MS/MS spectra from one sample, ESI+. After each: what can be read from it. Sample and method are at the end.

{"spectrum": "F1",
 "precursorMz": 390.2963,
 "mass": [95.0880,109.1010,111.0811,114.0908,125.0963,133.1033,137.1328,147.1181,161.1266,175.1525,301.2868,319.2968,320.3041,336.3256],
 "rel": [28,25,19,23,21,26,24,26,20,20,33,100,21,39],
 "ann": ["","C8H13+","C7H11O+","C6H12NO+","C8H13O+","","C10H17+","C11H15+","","","C22H37+ loss of C2H3NO3","C22H39O+ loss of C2HNO2","",""]}
Assignment: Best ion formula, uncertain: C24H40NO3+. A better scan would help confirm this. Confidence 0.56. Retention time: 12.3 min.

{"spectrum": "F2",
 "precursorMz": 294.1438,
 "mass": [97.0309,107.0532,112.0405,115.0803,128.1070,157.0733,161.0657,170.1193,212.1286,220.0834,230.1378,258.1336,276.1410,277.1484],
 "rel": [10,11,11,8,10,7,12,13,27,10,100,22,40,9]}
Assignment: Fragments with one fitting formula: 170.1193 C9H16NO2+, 112.0405 C5H6NO2+. Retention time: 3.5 min.

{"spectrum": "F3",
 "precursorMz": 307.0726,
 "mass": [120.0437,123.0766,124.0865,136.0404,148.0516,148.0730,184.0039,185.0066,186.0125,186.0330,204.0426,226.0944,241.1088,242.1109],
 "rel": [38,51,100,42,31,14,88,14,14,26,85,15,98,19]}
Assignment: Not annotated. Retention time: 8.7 min.

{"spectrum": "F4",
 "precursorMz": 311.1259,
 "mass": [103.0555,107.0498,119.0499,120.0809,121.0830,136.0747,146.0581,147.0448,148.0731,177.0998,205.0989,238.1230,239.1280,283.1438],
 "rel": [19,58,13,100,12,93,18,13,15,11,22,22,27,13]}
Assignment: Unknown. Retention time: 8.8 min.

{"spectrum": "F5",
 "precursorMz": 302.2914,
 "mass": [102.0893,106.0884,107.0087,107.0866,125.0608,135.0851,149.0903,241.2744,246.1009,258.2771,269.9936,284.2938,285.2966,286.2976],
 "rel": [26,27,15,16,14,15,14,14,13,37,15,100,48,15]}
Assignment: No annotation. Retention time: 9.6 min.

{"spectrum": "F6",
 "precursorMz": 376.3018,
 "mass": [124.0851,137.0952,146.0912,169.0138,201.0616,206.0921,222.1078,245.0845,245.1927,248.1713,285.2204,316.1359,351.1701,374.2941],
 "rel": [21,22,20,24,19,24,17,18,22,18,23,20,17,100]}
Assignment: Candidate ion formulas, none certain: C20H42NO5+ 0.13. Retention time: 12.1 min.

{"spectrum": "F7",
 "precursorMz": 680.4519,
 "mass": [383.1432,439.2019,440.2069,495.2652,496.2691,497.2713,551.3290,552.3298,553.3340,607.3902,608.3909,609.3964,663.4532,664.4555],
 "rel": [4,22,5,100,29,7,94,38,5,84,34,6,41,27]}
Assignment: Candidate ion formulas, none certain: C41H62NO7+ 0.09. Retention time: 13.3 min.

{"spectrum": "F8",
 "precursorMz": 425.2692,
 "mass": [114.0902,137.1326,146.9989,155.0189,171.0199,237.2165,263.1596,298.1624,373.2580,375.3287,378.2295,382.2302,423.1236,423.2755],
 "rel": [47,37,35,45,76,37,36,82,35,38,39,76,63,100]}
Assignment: No confident match or formula. Retention time: 12.0 min.

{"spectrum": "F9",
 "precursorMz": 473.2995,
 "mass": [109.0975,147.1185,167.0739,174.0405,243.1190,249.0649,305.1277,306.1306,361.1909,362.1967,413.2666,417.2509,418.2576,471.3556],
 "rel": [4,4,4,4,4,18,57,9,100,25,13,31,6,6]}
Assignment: Candidate ion formulas, none certain: C27H41N2O5+ 0.16. Retention time: 13.0 min.

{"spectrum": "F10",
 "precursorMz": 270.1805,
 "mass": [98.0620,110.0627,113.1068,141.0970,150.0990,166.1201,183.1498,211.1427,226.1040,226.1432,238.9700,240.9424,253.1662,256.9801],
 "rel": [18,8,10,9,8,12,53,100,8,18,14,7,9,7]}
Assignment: Candidate ion formulas, none certain: C13H24N3O3+ 0.15. Fragments with one fitting formula: 113.1068 C6H13N2+. Retention time: 7.9 min.

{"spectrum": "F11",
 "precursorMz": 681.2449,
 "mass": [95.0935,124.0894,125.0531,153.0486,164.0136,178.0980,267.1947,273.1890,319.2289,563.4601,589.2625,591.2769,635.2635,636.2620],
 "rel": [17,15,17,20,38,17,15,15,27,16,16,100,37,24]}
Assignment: Not annotated. Retention time: 19.1 min.

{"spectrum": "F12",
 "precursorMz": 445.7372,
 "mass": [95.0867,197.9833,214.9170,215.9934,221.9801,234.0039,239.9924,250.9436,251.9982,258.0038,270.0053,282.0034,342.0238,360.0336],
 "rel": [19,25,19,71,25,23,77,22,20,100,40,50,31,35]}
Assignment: Fragments with one fitting formula: 95.0867 C7H11+. Retention time: 20.5 min.

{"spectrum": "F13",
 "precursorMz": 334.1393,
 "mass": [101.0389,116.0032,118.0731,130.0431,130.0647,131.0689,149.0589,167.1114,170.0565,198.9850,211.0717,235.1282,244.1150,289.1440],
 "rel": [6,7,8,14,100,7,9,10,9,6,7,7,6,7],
 "ann": ["C8H5+","","","","C9H8N+","","C9H9O2+","","C6H8N3O3+","","C9H11N2O4+","","",""]}
Assignment: Likely formula C16H19N3O5 ([M+H]+, ion C16H20N3O5+). Confidence 0.86. Retention time: 9.4 min.

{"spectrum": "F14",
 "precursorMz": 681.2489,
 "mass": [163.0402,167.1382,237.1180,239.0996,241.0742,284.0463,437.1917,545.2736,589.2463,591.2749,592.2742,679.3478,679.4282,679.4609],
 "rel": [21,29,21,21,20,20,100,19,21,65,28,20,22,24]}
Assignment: Unknown. Retention time: 10.8 min.

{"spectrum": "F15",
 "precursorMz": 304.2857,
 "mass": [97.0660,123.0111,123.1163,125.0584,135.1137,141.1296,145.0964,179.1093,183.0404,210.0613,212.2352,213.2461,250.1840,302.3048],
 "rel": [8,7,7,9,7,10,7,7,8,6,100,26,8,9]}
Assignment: Candidate ion formulas, none certain: C17H38NO3+ 0.21. Retention time: 9.9 min.

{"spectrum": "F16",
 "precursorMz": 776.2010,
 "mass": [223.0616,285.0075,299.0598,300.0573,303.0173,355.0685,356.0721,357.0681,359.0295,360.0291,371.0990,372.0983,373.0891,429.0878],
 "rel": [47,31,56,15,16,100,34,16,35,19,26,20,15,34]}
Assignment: Reads as siloxane background ion. Confidence 0.95. Retention time: 12.6 min.

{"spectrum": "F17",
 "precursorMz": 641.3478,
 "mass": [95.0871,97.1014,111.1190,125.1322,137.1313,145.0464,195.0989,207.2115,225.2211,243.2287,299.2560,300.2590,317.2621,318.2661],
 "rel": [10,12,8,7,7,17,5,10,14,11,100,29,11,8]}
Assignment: Fragments with one fitting formula: 125.1322 C9H17+, 97.1014 C7H13+, 95.0871 C7H11+. Retention time: 10.8 min.

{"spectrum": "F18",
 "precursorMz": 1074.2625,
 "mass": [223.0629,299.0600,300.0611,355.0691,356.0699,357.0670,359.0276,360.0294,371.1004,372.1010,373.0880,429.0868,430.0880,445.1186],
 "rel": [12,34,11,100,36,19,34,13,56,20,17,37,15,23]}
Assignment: Reads as siloxane background ion. Confidence 0.95. Retention time: 12.5 min.

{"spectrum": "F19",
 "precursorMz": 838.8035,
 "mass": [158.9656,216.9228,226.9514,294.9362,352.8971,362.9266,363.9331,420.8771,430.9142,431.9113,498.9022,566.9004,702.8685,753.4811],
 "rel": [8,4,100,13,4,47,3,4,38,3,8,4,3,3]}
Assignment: Reads as salt cluster ion (C9H11N2O25Na11K+). A better scan would help confirm this. Confidence 0.61. Retention time: 20.3 min.

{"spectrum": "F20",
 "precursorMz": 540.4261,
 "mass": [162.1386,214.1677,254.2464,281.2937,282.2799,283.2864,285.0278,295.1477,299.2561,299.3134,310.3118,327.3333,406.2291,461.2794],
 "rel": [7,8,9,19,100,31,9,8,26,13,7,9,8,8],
 "ann": ["","","C16H32NO+","","C18H36NO+","","","","C18H35O3+","","C20H40NO+","","",""]}
Assignment: Best ion formula, uncertain: C31H58NO6+. Confidence 0.57. Retention time: 12.5 min.

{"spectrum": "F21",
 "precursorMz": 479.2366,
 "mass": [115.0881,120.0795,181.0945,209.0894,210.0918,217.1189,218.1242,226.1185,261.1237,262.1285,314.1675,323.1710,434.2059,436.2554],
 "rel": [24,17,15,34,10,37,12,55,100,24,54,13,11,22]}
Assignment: Fragments with one fitting formula: 115.0881 C5H11N2O+. Retention time: 8.6 min.

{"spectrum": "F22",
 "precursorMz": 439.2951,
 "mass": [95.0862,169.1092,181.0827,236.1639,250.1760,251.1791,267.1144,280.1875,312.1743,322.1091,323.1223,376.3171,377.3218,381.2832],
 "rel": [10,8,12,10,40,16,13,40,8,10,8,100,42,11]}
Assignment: Fragments with one fitting formula: 95.0862 C7H11+. Retention time: 12.0 min.

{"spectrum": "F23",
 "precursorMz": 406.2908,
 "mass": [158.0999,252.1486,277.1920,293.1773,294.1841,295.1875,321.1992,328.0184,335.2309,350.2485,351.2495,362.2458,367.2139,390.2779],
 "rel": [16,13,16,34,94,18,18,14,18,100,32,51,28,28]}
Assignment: Candidate ion formulas, none certain: C24H40NO4+ 0.10. Retention time: 12.7 min.

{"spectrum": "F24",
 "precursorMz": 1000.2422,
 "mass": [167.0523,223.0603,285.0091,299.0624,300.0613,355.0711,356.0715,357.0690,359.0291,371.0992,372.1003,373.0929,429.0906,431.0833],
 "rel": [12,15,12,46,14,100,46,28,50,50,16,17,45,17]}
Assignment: Reads as siloxane background ion. Confidence 0.95. Retention time: 13.5 min.

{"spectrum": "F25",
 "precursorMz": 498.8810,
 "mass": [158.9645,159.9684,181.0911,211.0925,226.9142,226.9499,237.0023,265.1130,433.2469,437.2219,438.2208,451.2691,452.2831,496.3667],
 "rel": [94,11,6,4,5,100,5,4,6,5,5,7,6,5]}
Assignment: Reads as inorganic or metal-containing ion. A better scan would help confirm this. Confidence 0.66. Retention time: 20.2 min.

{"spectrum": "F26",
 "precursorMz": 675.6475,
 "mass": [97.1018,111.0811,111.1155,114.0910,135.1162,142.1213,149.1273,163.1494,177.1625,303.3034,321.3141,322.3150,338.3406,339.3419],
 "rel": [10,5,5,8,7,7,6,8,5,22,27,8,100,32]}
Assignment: Fragments with one fitting formula: 163.1494 C12H19+, 97.1018 C7H13+. Retention time: 19.5 min.

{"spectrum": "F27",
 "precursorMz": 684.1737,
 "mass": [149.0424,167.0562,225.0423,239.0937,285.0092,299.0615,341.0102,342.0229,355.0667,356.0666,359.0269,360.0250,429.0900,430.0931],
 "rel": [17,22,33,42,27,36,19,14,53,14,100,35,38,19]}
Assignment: Reads as siloxane background ion. Confidence 0.95. Retention time: 13.7 min.

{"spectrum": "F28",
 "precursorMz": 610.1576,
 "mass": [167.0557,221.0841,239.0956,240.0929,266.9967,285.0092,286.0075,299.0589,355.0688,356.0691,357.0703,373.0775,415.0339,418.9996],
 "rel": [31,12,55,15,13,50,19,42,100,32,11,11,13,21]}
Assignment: Reads as siloxane background ion. Confidence 0.95. Retention time: 12.3 min.

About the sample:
Study organism: Colostethus panamansis
Acquired on: maXis
Study design: Bacterial isolates cultured from the skin of Panamanian rocket frogs were extracted and profiled by LC-MS/MS to map metabolites onto a 3D frog model. Isolates come from dorsal and ventral body regions of four frogs. Controls include an R2A medium blank and pure compounds.
Sample metadata: setting: ventral skin; medium: R2A broth; extract: ethyl acetate
Project: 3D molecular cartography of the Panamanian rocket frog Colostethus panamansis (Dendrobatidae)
